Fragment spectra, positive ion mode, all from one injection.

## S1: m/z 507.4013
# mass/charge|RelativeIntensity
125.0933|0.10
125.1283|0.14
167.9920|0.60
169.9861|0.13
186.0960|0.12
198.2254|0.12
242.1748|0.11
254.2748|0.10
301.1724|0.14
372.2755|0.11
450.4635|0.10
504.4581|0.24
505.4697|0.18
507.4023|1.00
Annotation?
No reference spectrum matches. No confident formula. RT = 573 s

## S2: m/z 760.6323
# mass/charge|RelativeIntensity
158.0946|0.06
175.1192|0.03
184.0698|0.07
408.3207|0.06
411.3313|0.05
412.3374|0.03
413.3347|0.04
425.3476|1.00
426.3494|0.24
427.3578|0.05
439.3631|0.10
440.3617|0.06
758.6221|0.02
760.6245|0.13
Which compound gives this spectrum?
Tentatively the lipid SM 37:2;O2 (C42H83N2O6P, [M+NH4]+). (p = 0.58). RT = 579 s

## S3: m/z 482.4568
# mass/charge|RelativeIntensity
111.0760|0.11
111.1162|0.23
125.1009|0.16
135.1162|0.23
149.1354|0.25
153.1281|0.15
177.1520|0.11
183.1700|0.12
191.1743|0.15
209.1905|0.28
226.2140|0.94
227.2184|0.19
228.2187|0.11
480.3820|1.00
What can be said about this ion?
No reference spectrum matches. No confident formula. Small ions: 153.1281 C10H17O+, 111.1162 C8H15+. RT = 586 s

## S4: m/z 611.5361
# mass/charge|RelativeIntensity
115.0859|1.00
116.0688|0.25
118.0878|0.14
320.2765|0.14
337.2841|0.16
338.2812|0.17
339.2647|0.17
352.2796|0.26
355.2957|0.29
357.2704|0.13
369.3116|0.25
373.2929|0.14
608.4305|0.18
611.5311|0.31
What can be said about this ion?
Ion formula probably C36H71N2O5+. (p = 0.60). RT = 591 s.
Chance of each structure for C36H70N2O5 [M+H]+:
0.14 CCCCCCCCCCCCCCCC(=O)OC(CCCCCCC)CCCCCCC(=O)NC(CCCN)C(=O)O
0.86 something else

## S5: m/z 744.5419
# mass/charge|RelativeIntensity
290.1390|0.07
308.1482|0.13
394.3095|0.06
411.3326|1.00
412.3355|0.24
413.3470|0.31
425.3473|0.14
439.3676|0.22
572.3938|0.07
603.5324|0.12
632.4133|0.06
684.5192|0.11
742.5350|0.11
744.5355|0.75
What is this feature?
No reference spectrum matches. Tentative formulas, best first: C44H74NO8+ (score 0.25, explains 86%). Neutral losses: C2H4O2 to 684.5192. RT = 565 s

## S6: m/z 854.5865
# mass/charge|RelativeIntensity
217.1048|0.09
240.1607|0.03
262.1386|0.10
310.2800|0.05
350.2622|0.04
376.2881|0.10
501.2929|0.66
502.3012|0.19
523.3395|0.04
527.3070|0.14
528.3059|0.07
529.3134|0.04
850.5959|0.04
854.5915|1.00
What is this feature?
Ion formula probably C45H86NNaO10P+. (p = 0.58). RT = 575 s

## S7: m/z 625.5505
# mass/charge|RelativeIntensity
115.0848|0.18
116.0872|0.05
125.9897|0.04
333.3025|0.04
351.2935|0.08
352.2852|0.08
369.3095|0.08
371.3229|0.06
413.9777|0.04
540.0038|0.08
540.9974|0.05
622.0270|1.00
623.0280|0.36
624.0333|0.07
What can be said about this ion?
Ion formula probably C37H73N2O5+. Some main peaks are unassigned, so the spectrum may be mixed. RT = 584 s

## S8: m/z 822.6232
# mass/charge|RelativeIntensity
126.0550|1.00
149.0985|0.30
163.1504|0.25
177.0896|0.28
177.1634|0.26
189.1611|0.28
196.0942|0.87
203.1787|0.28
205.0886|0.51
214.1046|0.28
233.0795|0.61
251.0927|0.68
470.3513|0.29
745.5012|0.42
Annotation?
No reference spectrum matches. No confident formula. RT = 587 s

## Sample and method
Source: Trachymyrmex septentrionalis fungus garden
Mass spectrometer: maXis
Study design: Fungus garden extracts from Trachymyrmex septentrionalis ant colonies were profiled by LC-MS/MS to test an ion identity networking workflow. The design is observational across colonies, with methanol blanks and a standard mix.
This injection: extract: dichloromethane-methanol 2:1; material: fungus garden; latitude and longitude as deposited: 34.92 N, 79.35 W; method: reverse phase C18, ESI positive, maXis Q-TOF
Dataset: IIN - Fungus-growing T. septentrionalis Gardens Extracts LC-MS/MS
Tags: Trachymyrmex septentrionalis, Fungus-growing ants
Repository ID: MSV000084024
